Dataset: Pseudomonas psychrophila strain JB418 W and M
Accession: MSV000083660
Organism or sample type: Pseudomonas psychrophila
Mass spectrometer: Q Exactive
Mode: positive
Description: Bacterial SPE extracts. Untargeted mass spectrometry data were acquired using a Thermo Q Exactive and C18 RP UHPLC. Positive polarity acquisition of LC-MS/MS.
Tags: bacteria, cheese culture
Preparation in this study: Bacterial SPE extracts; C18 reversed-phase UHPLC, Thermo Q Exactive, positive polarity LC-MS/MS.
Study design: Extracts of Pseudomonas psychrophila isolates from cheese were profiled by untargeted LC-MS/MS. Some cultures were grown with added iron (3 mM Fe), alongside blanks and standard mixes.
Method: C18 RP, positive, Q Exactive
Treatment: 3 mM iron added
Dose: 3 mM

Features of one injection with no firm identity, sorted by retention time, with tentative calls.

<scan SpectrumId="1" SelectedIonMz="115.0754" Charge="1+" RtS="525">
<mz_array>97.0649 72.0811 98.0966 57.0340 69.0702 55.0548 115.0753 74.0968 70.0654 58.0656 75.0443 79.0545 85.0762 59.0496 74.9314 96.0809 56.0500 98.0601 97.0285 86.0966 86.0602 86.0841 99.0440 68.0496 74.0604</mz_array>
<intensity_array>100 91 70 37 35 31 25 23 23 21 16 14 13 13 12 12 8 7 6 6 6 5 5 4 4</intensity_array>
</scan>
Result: Neutral losses: H2O to 97.0649, 2 H2O to 79.0545, CH2O2 to 69.0702, C2H4O2 to 55.0548. Small ions: 97.0649 C6H9O+, 86.0602 C4H8NO+, 85.0762 C4H9N2+, 75.0443 C3H7O2+, 70.0654 C4H8N+, 69.0702 C5H9+, 59.0496 C3H7O+, 58.0656 C3H8N+, 57.0340 C3H5O+, 56.0500 C3H6N+. Often a marker: 70.0654 (proline immonium); isomers are possible.

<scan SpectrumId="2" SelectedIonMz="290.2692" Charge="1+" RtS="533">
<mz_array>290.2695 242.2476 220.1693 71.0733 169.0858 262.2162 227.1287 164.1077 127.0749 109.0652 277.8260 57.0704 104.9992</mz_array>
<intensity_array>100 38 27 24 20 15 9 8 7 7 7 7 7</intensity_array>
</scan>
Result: Ion formula probably C16H36NO3+. This spectrum alone may not be enough to confirm it.

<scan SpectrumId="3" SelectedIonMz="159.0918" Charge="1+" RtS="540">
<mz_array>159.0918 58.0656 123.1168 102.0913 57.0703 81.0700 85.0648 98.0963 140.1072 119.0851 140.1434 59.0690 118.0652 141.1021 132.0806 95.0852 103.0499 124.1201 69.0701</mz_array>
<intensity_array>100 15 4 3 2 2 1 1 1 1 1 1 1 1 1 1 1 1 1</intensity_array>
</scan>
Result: Ion formula probably C10H11N2+.
